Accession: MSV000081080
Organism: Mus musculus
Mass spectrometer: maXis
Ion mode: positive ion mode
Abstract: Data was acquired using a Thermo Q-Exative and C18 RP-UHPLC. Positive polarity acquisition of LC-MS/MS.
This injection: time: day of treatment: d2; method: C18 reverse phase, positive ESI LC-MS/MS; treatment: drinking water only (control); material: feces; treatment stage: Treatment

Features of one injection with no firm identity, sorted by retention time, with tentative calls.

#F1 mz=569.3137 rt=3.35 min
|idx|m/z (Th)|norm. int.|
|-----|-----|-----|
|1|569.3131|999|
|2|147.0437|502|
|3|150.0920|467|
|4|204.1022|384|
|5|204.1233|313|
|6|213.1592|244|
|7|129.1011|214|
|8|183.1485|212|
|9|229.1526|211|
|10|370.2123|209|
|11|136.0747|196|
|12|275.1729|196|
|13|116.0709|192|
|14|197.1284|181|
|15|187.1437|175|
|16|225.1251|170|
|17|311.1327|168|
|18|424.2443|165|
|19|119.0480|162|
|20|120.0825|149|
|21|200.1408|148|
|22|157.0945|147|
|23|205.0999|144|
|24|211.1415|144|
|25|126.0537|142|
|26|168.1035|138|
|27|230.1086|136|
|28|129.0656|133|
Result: Small ions: 150.0920 C9H12NO+, 129.0656 C5H9N2O2+, 116.0709 C5H10NO2+. No formula scored well. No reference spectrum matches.

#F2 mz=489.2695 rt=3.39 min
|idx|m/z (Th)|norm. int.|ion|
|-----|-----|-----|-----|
|1|199.1441|999|C10H19N2O2+|
|2|120.0807|439|C8H10N+|
|3|227.1397|287|C11H19N2O3+|
|4|116.0707|219|C5H10NO2+|
|5|263.1395|192|C14H19N2O3+|
|6|171.1491|164|C9H19N2O+|
|7|98.0963|146|C6H12N+|
|8|200.1478|91||
|9|147.1114|90||
|10|136.0750|84|C8H10NO+|
|11|181.1336|80|C10H17N2O+|
|12|86.0969|72|C5H12N+|
|13|231.1327|68|C10H19N2O4+|
|14|142.1218|67||
|15|110.0714|65|C5H8N3+|
|16|353.0982|57||
|17|487.2195|57||
|18|264.1419|56||
|19|133.0642|55|C9H9O+|
|20|183.1108|55||
|21|243.1345|52|C11H19N2O4+|
|22|228.1437|51||
|23|175.1194|50|C6H15N4O2+|
|24|381.0936|50||
|25|84.0824|47||
|26|215.1393|47|C10H19N2O3+|
|27|128.0729|46||
|28|229.1525|45||
Result: Tentative composition C25H37N4O6+.

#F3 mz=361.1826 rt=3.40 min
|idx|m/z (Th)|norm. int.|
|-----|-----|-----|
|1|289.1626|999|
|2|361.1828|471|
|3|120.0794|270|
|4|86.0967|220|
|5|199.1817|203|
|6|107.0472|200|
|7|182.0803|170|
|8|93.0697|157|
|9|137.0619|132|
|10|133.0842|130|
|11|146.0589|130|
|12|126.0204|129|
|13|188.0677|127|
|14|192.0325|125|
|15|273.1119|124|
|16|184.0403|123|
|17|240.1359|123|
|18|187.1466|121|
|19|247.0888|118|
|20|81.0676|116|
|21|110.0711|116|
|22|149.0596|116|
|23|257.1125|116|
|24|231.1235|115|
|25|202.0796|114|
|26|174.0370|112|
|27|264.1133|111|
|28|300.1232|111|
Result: Small ions: 93.0697 C7H9+, 86.0967 C5H12N+. Possible markers: 86.0967 (leucine or isoleucine immonium). No formula scored well. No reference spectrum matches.

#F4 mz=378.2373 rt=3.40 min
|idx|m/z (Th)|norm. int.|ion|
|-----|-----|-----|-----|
|1|120.0805|999|C8H10N+|
|2|86.0971|528|C5H12N+|
|3|304.1436|468|C16H20N2O4+•|
|4|185.1666|452||
|5|172.1159|242||
|6|107.0497|234|C7H7O+|
|7|303.1396|234||
|8|91.0537|215|C7H7+|
|9|110.0705|203|C5H8N3+|
|10|121.0843|194||
|11|166.0864|190|C9H12NO2+|
|12|205.1557|187|C9H21N2O3+|
|13|233.1621|182||
|14|200.0689|175||
|15|159.0896|165||
|16|196.0728|164|C8H10N3O3+|
|17|187.0650|162||
|18|257.1186|157||
|19|163.0405|154||
|20|176.1053|152||
|21|257.1556|150|C17H21O2+|
|22|162.0911|148|C10H12NO+|
|23|138.0940|140||
|24|363.1876|138||
|25|212.1039|137|C9H14N3O3+|
|26|333.1789|137||
|27|216.1064|133||
|28|131.0868|132|C10H11+|
Result: Likely formula C20H31N3O4 ([M+H]+, ion C20H32N3O4+). This scan alone may not settle the call.
Ranked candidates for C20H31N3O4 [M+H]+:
  Phe-Leu-Val, CC(C)CC(NC(=O)C(N)Cc1ccccc1)C(=O)NC(C(=O)O)C(C)C (6%)
  Ile-Phe-Val, CCC(C)C(N)C(=O)NC(Cc1ccccc1)C(=O)NC(C(=O)O)C(C)C (4%)
  Phe-Ile-Val, CCC(C)C(NC(=O)C(N)Cc1ccccc1)C(=O)NC(C(=O)O)C(C)C (3%)
  Leu-Phe-Val, CC(C)CC(N)C(=O)NC(Cc1ccccc1)C(=O)NC(C(=O)O)C(C)C (3%)
  something else (84%)

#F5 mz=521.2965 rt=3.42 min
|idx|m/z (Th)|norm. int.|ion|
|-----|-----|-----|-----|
|1|231.1707|999|C11H23N2O3+|
|2|118.0863|960|C5H12NO2+|
|3|259.1638|424|C12H23N2O4+|
|4|116.0697|310||
|5|263.1386|310|C14H19N2O3+|
|6|100.0753|234|C5H10NO+|
|7|120.0800|216|C8H10N+|
|8|406.2294|120||
|9|264.1412|118||
|10|232.1726|95||
|11|211.1423|94||
|12|241.1590|85|C17H21O+|
|13|136.0737|84||
|14|260.1656|69||
|15|145.0976|66|C6H13N2O2+|
|16|212.1464|65||
|17|360.1749|63|C15H26N3O7+|
|18|213.1605|63|C11H21N2O2+|
|19|159.1129|63|C7H15N2O2+|
|20|233.1669|62||
|21|119.0882|55||
|22|187.1472|54|C14H19+|
|23|110.0715|53|C5H8N3+|
|24|197.1258|51|C5H17N4O4+|
|25|215.1403|51|C10H19N2O3+|
|26|251.1426|51|C18H19O+|
|27|229.1529|47||
|28|159.0933|46||
Result: Tentative composition C26H41N4O7+.

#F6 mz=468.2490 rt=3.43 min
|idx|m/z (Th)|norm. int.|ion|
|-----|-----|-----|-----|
|1|177.0548|999|C10H9O3+|
|2|234.1139|672|C13H16NO3+|
|3|466.2665|636||
|4|120.0820|610|C8H10N+|
|5|465.2639|588||
|6|468.2518|440|C26H34N3O5+ (precursor)|
|7|129.1026|439|C6H13N2O+|
|8|204.1032|439|C12H14NO2+|
|9|145.0276|430||
|10|147.0444|377|C9H7O2+|
|11|183.1462|296||
|12|357.2496|290||
|13|130.0633|278||
|14|110.0718|276|C5H8N3+|
|15|136.0753|274|C8H10NO+|
|16|270.1133|272|C16H16NO3+|
|17|305.1827|267||
|18|102.0548|264|C4H8NO2+|
|19|130.0893|264||
|20|292.2053|260|C21H26N+|
|21|116.0688|259||
|22|84.0429|238||
|23|215.1373|236||
|24|322.2134|235|C17H28N3O3+|
|25|126.0168|226||
|26|103.0553|218|C8H7+|
|27|238.0827|218|C10H12N3O4+|
|28|167.0666|216|C4H11N2O5+|
Result: Tentative composition C26H34N3O5+.
Ranked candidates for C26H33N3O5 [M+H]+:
  COc1cc(C=CC(=O)N(CCCN)CCCCNC(=O)C=Cc2ccc(O)cc2)ccc1O (5%)
  COc1cc(C=CC(=O)NCCCNCCCCNC(=O)C=Cc2ccc(O)cc2)ccc1O (4%)
  COc1cc(C=CC(=O)NCCCCNCCCNC(=O)C=Cc2ccc(O)cc2)ccc1O (3%)
  something else (88%)

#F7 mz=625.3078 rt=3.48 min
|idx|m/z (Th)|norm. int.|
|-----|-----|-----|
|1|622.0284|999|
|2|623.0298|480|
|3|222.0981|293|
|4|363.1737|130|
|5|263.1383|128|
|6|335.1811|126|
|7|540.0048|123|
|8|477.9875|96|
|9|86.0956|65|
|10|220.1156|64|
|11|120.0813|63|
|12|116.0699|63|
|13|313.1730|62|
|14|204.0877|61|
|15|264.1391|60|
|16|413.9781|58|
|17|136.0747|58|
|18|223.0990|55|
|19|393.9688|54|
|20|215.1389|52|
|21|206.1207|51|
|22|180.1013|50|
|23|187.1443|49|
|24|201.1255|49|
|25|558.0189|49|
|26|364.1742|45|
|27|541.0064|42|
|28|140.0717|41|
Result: Likely formula C29H44N4O11 ([M+H]+, ion C29H45N4O11+). Some main peaks are unassigned, so the spectrum may be mixed.

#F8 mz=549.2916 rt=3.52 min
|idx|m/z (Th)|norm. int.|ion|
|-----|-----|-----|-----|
|1|146.0815|999|C6H12NO3+|
|2|259.1652|673|C12H23N2O4+|
|3|263.1392|403|C14H19N2O3+|
|4|120.0806|355|C8H10N+|
|5|287.1605|303|C13H23N2O5+|
|6|116.0710|276|C5H10NO2+|
|7|239.1752|232|C13H23N2O2+|
|8|100.0755|189|C5H10NO+|
|9|260.1685|99||
|10|264.1421|86||
|11|126.0906|85|C7H12NO+|
|12|147.0840|84||
|13|267.1711|78|C14H23N2O3+|
|14|434.2238|67||
|15|240.1787|60||
|16|86.0949|52||
|17|241.1556|50|C12H21N2O3+|
|18|213.1603|49|C11H21N2O2+|
|19|144.1010|45||
|20|156.0657|41|C7H10NO3+|
Result: Tentative composition C27H41N4O8+.

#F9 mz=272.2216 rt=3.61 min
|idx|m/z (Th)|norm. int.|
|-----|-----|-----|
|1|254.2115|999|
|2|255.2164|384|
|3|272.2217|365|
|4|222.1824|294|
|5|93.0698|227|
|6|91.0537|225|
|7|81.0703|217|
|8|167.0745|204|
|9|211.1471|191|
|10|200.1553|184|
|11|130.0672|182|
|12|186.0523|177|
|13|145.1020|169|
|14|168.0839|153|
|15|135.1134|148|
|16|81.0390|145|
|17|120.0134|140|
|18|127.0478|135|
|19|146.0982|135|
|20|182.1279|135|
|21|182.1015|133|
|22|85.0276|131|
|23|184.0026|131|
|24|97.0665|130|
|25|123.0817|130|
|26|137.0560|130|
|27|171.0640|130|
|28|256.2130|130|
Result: Likely formula C15H29NO3 ([M+H]+, ion C15H30NO3+). Some main peaks are unassigned, so the spectrum may be mixed.

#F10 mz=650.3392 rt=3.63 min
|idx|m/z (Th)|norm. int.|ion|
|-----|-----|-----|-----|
|1|247.1282|999|C10H19N2O5+|
|2|250.1286|613||
|3|360.2137|441|C16H30N3O6+|
|4|388.2101|420||
|5|263.1395|375|C14H19N2O3+|
|6|363.2112|272||
|7|120.0803|253|C8H10N+|
|8|116.0709|249|C5H10NO2+|
|9|342.1986|238||
|10|274.1411|234|C11H20N3O5+|
|11|213.1598|226|C11H21N2O2+|
|12|241.1533|215||
|13|100.0761|207|C5H10NO+|
|14|391.2049|163|C12H31N4O10+|
|15|229.1186|153|C10H17N2O4+|
|16|203.1015|152||
|17|361.2171|151||
|18|239.1022|138|C11H15N2O4+|
|19|86.0950|128||
|20|370.2016|121|C22H28NO4+|
|21|169.1343|115|C9H17N2O+|
|22|316.1840|110|C9H26N5O7+|
|23|535.2680|106||
|24|248.1336|100||
|25|183.1131|99|C9H15N2O2+|
|26|209.1225|99||
|27|293.1487|92|C15H21N2O4+|
|28|215.1382|92|C10H19N2O3+|
Result: Likely formula C31H47N5O10 ([M+H]+, ion C31H48N5O10+). Class: Carboxylic acids and derivatives.

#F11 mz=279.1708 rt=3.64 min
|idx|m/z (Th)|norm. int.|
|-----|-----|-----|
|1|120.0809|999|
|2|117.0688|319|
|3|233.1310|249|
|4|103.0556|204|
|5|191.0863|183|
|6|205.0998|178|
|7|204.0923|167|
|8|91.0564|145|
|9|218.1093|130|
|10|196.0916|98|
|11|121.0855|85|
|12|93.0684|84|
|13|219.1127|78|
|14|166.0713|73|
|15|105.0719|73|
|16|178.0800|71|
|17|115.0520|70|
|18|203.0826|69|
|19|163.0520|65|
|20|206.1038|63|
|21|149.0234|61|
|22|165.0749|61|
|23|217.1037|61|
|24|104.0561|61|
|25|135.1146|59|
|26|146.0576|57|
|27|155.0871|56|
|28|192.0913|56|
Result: Composition C15H23N2O3+; not identified further. This scan alone may not settle the call.

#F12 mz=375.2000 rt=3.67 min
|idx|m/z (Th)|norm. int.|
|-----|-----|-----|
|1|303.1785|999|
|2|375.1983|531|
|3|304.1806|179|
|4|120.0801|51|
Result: Likely formula C16H32O8 ([M+Na]+, ion C16H32NaO8+). Class: Carboxylic acids and derivatives. This scan alone may not settle the call.
Ranked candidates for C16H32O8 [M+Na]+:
  CCCOCCOCCOCCOCCOCCOCCC(=O)O (9%)
  CC(C)OCCOCCOCCOCCOCCOCCC(=O)O (4%)
  something else (87%)

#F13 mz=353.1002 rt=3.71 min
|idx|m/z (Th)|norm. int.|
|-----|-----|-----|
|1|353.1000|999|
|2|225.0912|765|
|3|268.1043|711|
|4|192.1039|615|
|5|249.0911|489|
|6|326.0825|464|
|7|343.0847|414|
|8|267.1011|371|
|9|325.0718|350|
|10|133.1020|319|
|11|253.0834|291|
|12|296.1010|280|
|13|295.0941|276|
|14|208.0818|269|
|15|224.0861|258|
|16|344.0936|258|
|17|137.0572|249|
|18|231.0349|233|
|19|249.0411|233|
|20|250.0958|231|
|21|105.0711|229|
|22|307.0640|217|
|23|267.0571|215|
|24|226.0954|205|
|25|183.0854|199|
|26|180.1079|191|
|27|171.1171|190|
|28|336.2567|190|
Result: Tentative composition C18H18NaO6+.

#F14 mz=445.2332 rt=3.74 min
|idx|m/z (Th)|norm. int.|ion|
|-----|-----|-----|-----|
|1|250.1441|999|C14H20NO3+|
|2|137.0597|760|C8H9O2+|
|3|267.1700|644|C14H23N2O3+|
|4|179.0711|204|C10H11O3+|
|5|251.1472|179||
|6|268.1732|110||
|7|138.0638|70||
Result: Tentatively JBIR-94, COc1cc(CCC(=O)NCCCCNC(=O)CCc2ccc(O)c(OC)c2)ccc1O (C24H32N2O6, [M+H]+). Class: Phenols.
Ranked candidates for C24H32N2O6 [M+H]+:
  JBIR-94, COc1cc(CCC(=O)NCCCCNC(=O)CCc2ccc(O)c(OC)c2)ccc1O (65%)
  something else (35%)

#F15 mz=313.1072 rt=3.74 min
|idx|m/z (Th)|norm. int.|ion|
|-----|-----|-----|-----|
|1|267.1021|999|C17H15O3+ (CH2O2 lost)|
|2|225.0903|572|C15H13O2+ (C3H4O3 lost)|
|3|221.0963|504|C16H13O+ (C2H4O4 lost)|
|4|249.0897|405|C17H13O2+ (CH2O2 + H2O lost)|
|5|207.0789|305||
|6|277.0847|290|C18H13O3+ (2 H2O lost)|
|7|173.0590|161|C11H9O2+|
|8|107.0480|159||
|9|131.0833|152||
|10|295.0933|144||
|11|183.0779|139||
|12|210.0659|139||
|13|211.0763|122|C14H11O2+|
|14|271.1025|112||
|15|107.0842|104||
|16|93.0716|100||
|17|106.0637|100||
|18|179.0872|100||
|19|197.0985|97||
|20|182.0761|96||
|21|222.0985|93||
|22|278.0905|91||
|23|209.1080|89||
|24|268.1051|87||
|25|120.0800|87||
|26|135.0766|85||
|27|178.0762|85||
|28|253.0864|82|C16H13O3+ (C2H4O2 lost)|
Result: Tentative composition C18H17O5+. This ion alone may not settle the call.

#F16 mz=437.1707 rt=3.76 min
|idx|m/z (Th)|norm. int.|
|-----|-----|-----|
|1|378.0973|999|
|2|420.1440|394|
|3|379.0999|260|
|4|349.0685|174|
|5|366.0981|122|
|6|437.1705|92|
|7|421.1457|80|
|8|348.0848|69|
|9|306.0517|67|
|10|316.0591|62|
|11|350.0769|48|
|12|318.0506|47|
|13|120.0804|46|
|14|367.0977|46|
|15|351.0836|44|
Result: Mass differences fit NH3 to 420.1440, C3H9N to 378.0973. Candidate ion formulas, none certain: C16H29N4O8S+ 0.26. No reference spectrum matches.

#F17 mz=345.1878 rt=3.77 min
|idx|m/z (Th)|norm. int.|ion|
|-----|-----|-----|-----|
|1|273.1681|999||
|2|345.1884|517|C15H30NaO7+ (precursor)|
|3|228.0477|180||
|4|274.1698|148||
|5|156.1003|104||
|6|159.1173|94|C12H15+|
|7|133.1005|61|C10H13+|
|8|147.1148|59||
|9|91.0539|58|C7H7+|
|10|315.1932|54||
|11|105.0694|52|C8H9+|
|12|146.1006|51||
|13|180.1025|50||
|14|184.0980|50||
|15|265.1921|49||
|16|140.0698|48||
|17|145.1035|48||
|18|171.1173|47|C13H15+|
|19|271.1654|46||
|20|251.1821|44||
|21|131.0844|42||
|22|250.1018|42||
|23|217.1258|42||
Result: Likely formula C15H30O7 ([M+Na]+, ion C15H30NaO7+). This scan alone may not settle the call.
Ranked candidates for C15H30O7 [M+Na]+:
  CC(O)COC(C)COC(C)COC(C)COCCC(=O)O (20%)
  CC(O)COC(C)COC(C)COC(C)COC(C)C(=O)O (in silico) (11%)
  CCCCOCCOCCOCCOCCOCCC(=O)O (6%)
  something else (63%)

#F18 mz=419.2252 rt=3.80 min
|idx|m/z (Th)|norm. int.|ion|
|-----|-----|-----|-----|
|1|347.2038|999|C15H32NaO7+ (C3H4O2 lost)|
|2|419.2252|803|C18H36NaO9+ (precursor)|
|3|348.2071|218||
Result: Likely formula C18H36O9 ([M+Na]+, ion C18H36NaO9+). Class: Carboxylic acids and derivatives.
Ranked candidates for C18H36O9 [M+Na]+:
  CCCOCCOCCOCCOCCOCCOCCOCCC(=O)O (6%)
  O=C(O)CCOCCCOCCCOCCCOCCCOCC(O)CO (in silico) (4%)
  CC(C)OCCOCCOCCOCCOCCOCCOCCC(=O)O (4%)
  COCCOCCOCCOCCOCCCOCCCOCCC(=O)O (in silico) (3%)
  something else (83%)

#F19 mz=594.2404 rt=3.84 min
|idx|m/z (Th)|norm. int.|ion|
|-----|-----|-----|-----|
|1|478.2624|999|C22H40NO10+|
|2|335.2375|890|C24H31O+|
|3|460.2513|613|C23H40O7S+•|
|4|208.0645|390|C7H14NO4S+|
|5|126.0219|389|C2H8NO3S+|
|6|353.2467|301|C24H33O2+|
|7|479.2628|299||
|8|336.2410|248||
|9|461.2545|243||
|10|317.2260|214|C24H29+|
|11|227.1436|206|C16H19O+|
|12|253.1584|158|C18H21O+|
|13|354.2501|94||
|14|235.1492|91|C18H19+|
|15|352.1571|83|C18H26NO4S+|
|16|229.1580|82|C16H21O+|
|17|225.1625|77|C17H21+|
|18|480.2645|73||
|19|197.1319|73|C15H17+|
|20|199.1500|70||
|21|279.1742|67|C20H23O+|
|22|283.2046|66|C20H27O+|
|23|120.0815|61|C8H10N+|
|24|188.0923|60|C8H14NO4+|
|25|209.1327|59|C16H17+|
|26|378.1740|56||
|27|408.2240|56||
|28|496.2685|54||
Result: Likely formula C26H43NO10S2 ([M+H]+, ion C26H44NO10S2+). Class: Steroids and steroid derivatives.
Ranked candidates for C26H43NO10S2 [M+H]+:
  CC(CCC(=O)NCCS(=O)(=O)O)C1CCC2C3C(=O)CC4CC(OS(=O)(=O)O)CCC4(C)C3CC(O)C12C (in silico) (4%)
  CC(CCC(=O)NCCS(=O)(=O)O)C1CCC2C3C(OS(=O)(=O)O)CC4CC(=O)CCC4(C)C3CC(O)C12C (in silico) (3%)
  CC(CCC(=O)NCCS(=O)(=O)O)C1CCC2C3C(O)CC4CC(=O)CCC4(C)C3CC(OS(=O)(=O)O)C12C (in silico) (3%)
  something else (90%)
